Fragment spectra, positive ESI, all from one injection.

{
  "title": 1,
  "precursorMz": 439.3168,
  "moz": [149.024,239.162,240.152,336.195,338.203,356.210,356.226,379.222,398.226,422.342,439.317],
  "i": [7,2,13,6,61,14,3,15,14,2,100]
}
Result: Composition C27H44NaO3+; not identified further. This ion alone may not settle the call. It comes off at 196 s.

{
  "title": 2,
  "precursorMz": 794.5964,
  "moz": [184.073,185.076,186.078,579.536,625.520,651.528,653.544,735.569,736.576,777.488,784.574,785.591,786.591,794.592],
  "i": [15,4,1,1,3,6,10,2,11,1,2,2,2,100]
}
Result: Probably PC O-38:6, C46H82NO7P, as [M+H]+. What was isolated is the M+2 isotope of that ion. Confidence 0.81. It comes off at 386 s.

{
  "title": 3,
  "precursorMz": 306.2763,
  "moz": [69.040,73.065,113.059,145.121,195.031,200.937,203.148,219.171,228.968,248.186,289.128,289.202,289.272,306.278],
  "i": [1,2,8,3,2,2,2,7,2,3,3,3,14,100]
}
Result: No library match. No formula scored well. Small ions: 73.065 C4H9O+. It comes off at 209 s.

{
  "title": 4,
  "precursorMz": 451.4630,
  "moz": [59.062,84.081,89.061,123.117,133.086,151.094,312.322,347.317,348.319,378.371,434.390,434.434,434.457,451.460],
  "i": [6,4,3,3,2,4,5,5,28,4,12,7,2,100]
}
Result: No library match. No formula scored well. Small ions: 133.086 C6H13O3+, 123.117 C9H15+, 84.081 C5H10N+. Commonly read as 84.081 (lysine or pipecolate immonium), though other structures fit. It comes off at 227 s.

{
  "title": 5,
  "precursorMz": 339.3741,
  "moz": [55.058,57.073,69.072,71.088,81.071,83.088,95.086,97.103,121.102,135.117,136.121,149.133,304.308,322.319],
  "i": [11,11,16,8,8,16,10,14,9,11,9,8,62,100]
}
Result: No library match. No formula scored well. Small ions: 135.117 C10H15+, 95.086 C7H11+. It comes off at 273 s.

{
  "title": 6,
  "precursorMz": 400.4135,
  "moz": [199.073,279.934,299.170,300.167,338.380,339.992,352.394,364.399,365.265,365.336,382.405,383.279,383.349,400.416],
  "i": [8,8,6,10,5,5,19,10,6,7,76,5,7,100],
  "label": ["","","","","","","C24H50N+ (loss of CH4O2)","","","","C25H52NO+ (loss of H2O)","","","C25H54NO2+ (precursor)"]
}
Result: Tentative composition C25H54NO2+. Confidence 0.87. It comes off at 307 s.

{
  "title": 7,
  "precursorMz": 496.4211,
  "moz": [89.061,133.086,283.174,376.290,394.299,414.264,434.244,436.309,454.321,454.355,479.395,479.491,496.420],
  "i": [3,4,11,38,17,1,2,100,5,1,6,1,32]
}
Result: Composition C26H58NO7+; not identified further. This scan alone may not settle the call. Some main peaks are unassigned, so the spectrum may be mixed. It comes off at 268 s.

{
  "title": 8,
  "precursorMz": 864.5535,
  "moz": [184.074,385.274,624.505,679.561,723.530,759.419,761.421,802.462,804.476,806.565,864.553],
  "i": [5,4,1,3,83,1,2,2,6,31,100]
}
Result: Tentative composition C51H79NO8P+. It comes off at 375 s.

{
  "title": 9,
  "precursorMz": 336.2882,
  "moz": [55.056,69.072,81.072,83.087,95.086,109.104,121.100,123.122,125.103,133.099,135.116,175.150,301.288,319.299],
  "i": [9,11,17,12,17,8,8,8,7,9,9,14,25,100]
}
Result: Tentative composition C21H38NO2+. The call may need more than this one scan. It comes off at 242 s.

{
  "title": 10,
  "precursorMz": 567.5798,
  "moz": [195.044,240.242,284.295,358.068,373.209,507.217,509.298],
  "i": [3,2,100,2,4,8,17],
  "label": ["","","C18H38NO+","","","",""]
}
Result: Tentative composition C36H75N2O2+. Confidence 0.68. It comes off at 210 s.

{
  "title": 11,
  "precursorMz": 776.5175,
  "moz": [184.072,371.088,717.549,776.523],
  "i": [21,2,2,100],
  "label": ["C5H15NO4P+","C16H20O8P+","","C44H75NO8P+ (precursor)"]
}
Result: C44H75NO8P+; most likely C44H74NO8P as [M+H]+. No structure assigned. Confidence 0.82. It comes off at 303 s.

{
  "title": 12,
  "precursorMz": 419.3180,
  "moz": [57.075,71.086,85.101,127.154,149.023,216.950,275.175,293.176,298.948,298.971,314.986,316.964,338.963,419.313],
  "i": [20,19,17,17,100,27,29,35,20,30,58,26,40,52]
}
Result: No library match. No formula scored well. Small ions: 85.101 C6H13+, 71.086 C5H11+. It comes off at 263 s.

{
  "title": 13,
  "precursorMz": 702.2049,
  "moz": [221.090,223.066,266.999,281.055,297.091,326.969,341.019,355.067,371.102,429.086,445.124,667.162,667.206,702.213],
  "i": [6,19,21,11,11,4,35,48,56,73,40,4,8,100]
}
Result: Reads as siloxane background ion. Confidence 0.95. It comes off at 267 s.

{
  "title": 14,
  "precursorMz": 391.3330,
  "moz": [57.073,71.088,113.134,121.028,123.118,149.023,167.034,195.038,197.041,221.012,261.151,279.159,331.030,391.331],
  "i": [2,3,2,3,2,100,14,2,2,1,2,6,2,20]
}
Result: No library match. Ranked ion formulas (unconfirmed): C22H48O3P+ (score 0.09, explains 38%). It comes off at 258 s.

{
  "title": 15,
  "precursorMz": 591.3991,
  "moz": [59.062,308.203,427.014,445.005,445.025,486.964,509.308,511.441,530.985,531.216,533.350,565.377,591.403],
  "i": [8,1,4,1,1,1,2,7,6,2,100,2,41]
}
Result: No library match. Ranked ion formulas (unconfirmed): C33H55N2O7+ (score 0.08, explains 35%). It comes off at 292 s.

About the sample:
Species: Mus musculus
Sample metadata: method: positive ion mode; material: Retina; genotype: db/db diabetic; health: diabetic
Dataset: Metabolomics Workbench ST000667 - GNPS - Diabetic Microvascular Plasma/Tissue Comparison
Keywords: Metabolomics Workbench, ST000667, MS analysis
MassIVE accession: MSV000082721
